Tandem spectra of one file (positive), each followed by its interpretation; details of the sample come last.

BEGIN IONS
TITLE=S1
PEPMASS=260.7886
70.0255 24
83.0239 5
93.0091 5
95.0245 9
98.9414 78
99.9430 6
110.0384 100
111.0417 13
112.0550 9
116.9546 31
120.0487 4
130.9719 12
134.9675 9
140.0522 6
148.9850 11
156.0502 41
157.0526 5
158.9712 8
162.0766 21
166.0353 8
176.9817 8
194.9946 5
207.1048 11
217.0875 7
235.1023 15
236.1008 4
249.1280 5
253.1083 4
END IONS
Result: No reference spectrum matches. No confident formula. RT 3.5 min.

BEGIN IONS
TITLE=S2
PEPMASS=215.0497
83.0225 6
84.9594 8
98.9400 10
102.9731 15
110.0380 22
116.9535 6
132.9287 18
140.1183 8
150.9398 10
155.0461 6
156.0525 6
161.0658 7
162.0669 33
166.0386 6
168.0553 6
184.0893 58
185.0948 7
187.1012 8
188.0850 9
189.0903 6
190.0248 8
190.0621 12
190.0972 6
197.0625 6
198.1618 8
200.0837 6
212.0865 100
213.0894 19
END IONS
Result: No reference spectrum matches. No confident formula. By mass alone: 168.0553 C10H6N3+. RT 4.5 min.

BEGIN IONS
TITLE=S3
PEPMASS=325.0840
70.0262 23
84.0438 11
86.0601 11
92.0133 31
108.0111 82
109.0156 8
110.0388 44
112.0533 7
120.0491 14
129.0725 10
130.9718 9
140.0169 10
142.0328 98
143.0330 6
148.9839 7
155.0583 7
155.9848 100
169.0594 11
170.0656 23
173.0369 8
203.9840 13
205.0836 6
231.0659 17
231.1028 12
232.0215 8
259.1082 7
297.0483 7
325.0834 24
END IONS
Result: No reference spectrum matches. No confident formula. By mass alone: 86.0601 C4H8NO+, 84.0438 C4H6NO+. RT 3.6 min.

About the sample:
MS platform: impact HD
Sample: run type: pooled QC
Project: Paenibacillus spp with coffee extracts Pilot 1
Tags: Paenibacillus, Coffee
MassIVE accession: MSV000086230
